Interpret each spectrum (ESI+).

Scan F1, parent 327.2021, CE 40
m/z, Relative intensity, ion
84.9598, 99, 
89.0601, 1000, C4H9O2+
95.0856, 69, C7H11+
98.9845, 260, 
123.9397, 41, 
133.0860, 94, C6H13O3+
153.0700, 45, C12H9+
159.0806, 47, C11H11O+
210.0819, 43, 
223.1119, 42, 
233.0359, 53, 
252.9106, 45, 
256.8957, 90, 
274.9074, 91, 
Call: heptaethylene glycol, OCCOCCOCCOCCOCCOCCOCCO; C14H30O8, [M+H]+. No standard was run. Likely class: Organooxygen compounds. This scan alone may not settle the call.
Candidates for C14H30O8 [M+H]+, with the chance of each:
heptaethylene glycol, OCCOCCOCCOCCOCCOCCOCCO: 0.93
none of these: 0.07

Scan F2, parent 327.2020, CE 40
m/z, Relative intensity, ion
61.0397, 57, 
84.9598, 175, 
89.0600, 1000, C4H9O2+
91.9826, 50, 
98.9845, 273, 
133.0860, 98, C6H13O3+
152.0628, 59, 
153.0701, 50, C12H9+
206.9773, 53, 
217.8993, 48, 
224.9869, 53, 
233.0365, 85, 
252.9099, 50, 
294.0420, 49, 
Call: heptaethylene glycol, OCCOCCOCCOCCOCCOCCOCCO; C14H30O8, [M+H]+. No standard was run. Likely class: Organooxygen compounds. This scan alone may not settle the call.
Candidates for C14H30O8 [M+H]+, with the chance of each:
heptaethylene glycol, OCCOCCOCCOCCOCCOCCOCCO: 0.93
none of these: 0.07

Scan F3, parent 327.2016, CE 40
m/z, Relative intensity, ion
84.9597, 67, 
89.0599, 1000, C4H9O2+
98.9840, 184, 
133.0859, 101, C6H13O3+
153.0697, 94, C12H9+
178.2260, 155, 
200.9185, 59, 
206.9758, 66, 
224.9865, 89, 
233.0359, 87, 
245.2767, 59, 
251.0462, 60, 
252.9102, 66, 
296.8914, 54, 
Call: heptaethylene glycol, OCCOCCOCCOCCOCCOCCOCCO; C14H30O8, [M+H]+. No standard was run. Likely class: Organooxygen compounds. This scan alone may not settle the call.
Candidates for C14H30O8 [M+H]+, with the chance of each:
heptaethylene glycol, OCCOCCOCCOCCOCCOCCOCCO: 0.93
none of these: 0.07

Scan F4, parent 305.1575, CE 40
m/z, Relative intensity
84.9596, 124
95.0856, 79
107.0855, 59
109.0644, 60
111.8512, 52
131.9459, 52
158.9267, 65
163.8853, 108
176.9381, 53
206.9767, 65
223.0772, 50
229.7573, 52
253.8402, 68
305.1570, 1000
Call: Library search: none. Formula: undetermined. Fragments with one fitting formula: 107.0855 C8H11+, 95.0856 C7H11+.

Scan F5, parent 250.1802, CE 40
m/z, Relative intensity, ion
58.0653, 1000, C3H8N+
84.9596, 88, 
150.9836, 55, 
185.9278, 86, 
203.9380, 49, 
208.9553, 61, 
Call: Tentatively N,O-Desmethyltramadol, CN(C)CC1CCCCC1(O)c1cccc(O)c1 (C15H23NO2, [M+H]+).
Candidates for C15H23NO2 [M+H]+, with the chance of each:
N,O-Desmethyltramadol, CN(C)CC1CCCCC1(O)c1cccc(O)c1: 0.56
COc1cccc(C2(O)CCCC2CN(C)C)c1: 0.05
none of these: 0.39

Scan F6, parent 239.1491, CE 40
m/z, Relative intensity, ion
55.9344, 78, 
70.0650, 97, 
84.9599, 294, 
89.0599, 1000, C4H9O2+
90.9476, 66, 
102.9702, 83, 
178.2276, 67, 
188.9845, 124, 
190.9345, 179, 
200.9185, 79, 
208.9447, 172, 
218.9292, 200, 
220.9152, 83, 
234.9896, 73, 
Call: Ion C10H23O6+, likely [M+H]+ of C10H22O6; structure open.
Candidates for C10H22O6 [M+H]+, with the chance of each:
pentaethylene glycol, OCCOCCOCCOCCOCCO: 0.31
none of these: 0.69

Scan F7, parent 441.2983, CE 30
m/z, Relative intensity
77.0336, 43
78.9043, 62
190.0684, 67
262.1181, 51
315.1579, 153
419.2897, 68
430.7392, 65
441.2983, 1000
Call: Best ion formula, uncertain: C26H42NaO4+.

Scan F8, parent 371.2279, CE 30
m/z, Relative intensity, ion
84.0584, 68, 
89.0599, 1000, C4H9O2+
101.0598, 65, C5H9O2+
129.0544, 78, C6H9O3+
133.0862, 388, C6H13O3+
143.1540, 67, 
162.0501, 65, 
274.3055, 68, 
278.8697, 62, 
314.9091, 66, 
362.2539, 66, 
Call: [M+H]+ of C16H34O9, probably Octaethylene glycol, OCCOCCOCCOCCOCCOCCOCCOCCO. This scan alone may not settle the call.
Candidates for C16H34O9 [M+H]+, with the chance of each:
Octaethylene glycol, OCCOCCOCCOCCOCCOCCOCCOCCO: 0.81
none of these: 0.19

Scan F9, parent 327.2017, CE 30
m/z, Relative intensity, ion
84.9599, 58, 
89.0599, 1000, C4H9O2+
98.9842, 175, 
133.0860, 328, C6H13O3+
148.9674, 49, 
159.1169, 47, C12H15+
173.8337, 48, 
234.0934, 52, 
242.9066, 75, 
264.1952, 52, 
281.1533, 57, 
291.0361, 49, 
294.8066, 58, 
298.9156, 66, 
Call: heptaethylene glycol, OCCOCCOCCOCCOCCOCCOCCO; C14H30O8, [M+H]+. No standard was run. Likely class: Organooxygen compounds. This scan alone may not settle the call.
Candidates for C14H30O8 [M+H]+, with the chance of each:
heptaethylene glycol, OCCOCCOCCOCCOCCOCCOCCO: 0.93
none of these: 0.07

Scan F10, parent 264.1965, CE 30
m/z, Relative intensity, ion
58.0654, 1000, C3H8N+
84.9599, 86, 
169.9329, 54, 
178.2269, 67, 
222.8999, 49, 
Call: Ion C16H26NO2+, likely [M+H]+ of C16H25NO2; structure open. This scan alone may not settle the call.
Candidates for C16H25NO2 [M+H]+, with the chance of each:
Tramadol, COc1cccc(C2(O)CCCCC2CN(C)C)c1: 0.39
Desvenlafaxine, CN(C)CC(c1ccc(O)cc1)C1(O)CCCCC1: 0.10
CC1CCCC(CN(C)C)C1(O)c1cccc(O)c1: 0.04
CC1CCC(CN(C)C)C(O)(c2cccc(O)c2)C1: 0.03
none of these: 0.44

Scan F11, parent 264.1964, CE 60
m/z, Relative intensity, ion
55.9344, 82, 
56.9649, 129, 
58.0653, 1000, C3H8N+
84.9599, 150, 
102.9703, 47, 
180.8880, 56, 
Call: [M+H]+ of C16H25NO2; a weak lead is Tramadol, COc1cccc(C2(O)CCCCC2CN(C)C)c1 or something close to it.
Candidates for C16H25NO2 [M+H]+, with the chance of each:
Tramadol, COc1cccc(C2(O)CCCCC2CN(C)C)c1: 0.30
Desvenlafaxine, CN(C)CC(c1ccc(O)cc1)C1(O)CCCCC1: 0.11
CC1CCC(CN(C)C)C(O)(c2cccc(O)c2)C1: 0.04
none of these: 0.55

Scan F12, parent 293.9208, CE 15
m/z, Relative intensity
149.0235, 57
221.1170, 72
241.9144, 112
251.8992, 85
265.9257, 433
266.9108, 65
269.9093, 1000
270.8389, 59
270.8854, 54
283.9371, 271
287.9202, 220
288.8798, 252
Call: Likely inorganic or metal-containing ion.

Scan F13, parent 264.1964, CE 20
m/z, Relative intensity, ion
58.0654, 1000, C3H8N+
163.0023, 47, 
189.0069, 46, 
210.8975, 61, 
218.0124, 50, 
222.9000, 183, 
223.9077, 59, 
236.0228, 63, 
238.8924, 64, 
239.8938, 47, 
240.8783, 50, 
240.9101, 72, 
253.8812, 52, 
264.1962, 175, C16H26NO2+ (precursor)
Call: Ion C16H26NO2+, likely [M+H]+ of C16H25NO2; structure open.
Candidates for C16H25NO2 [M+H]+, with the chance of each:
Tramadol, COc1cccc(C2(O)CCCCC2CN(C)C)c1: 0.42
Desvenlafaxine, CN(C)CC(c1ccc(O)cc1)C1(O)CCCCC1: 0.11
CC1CCCC(CN(C)C)C1(O)c1cccc(O)c1: 0.05
CC1CCC(CN(C)C)C(O)(c2cccc(O)c2)C1: 0.04
none of these: 0.38

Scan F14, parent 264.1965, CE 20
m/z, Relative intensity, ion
58.0654, 1000, C3H8N+
84.9598, 55, 
169.9332, 45, 
226.8938, 63, 
238.8927, 59, 
240.8777, 44, 
241.9179, 43, 
256.9036, 74, 
258.8896, 47, 
259.8870, 57, 
264.1957, 167, C16H26NO2+ (precursor)
Call: Ion C16H26NO2+, likely [M+H]+ of C16H25NO2; structure open. This scan alone may not settle the call.
Candidates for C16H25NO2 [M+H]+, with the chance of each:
Tramadol, COc1cccc(C2(O)CCCCC2CN(C)C)c1: 0.27
Desvenlafaxine, CN(C)CC(c1ccc(O)cc1)C1(O)CCCCC1: 0.10
CC1CCC(CN(C)C)C(O)(c2cccc(O)c2)C1: 0.03
none of these: 0.60

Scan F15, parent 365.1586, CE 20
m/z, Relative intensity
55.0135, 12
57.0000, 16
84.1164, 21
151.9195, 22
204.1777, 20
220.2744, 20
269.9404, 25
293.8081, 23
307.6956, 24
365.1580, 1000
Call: Best ion formula, uncertain: C14H30KO8+. Another ion of the same compound would help confirm this.

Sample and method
Organism listed for the study: Homo sapiens
Data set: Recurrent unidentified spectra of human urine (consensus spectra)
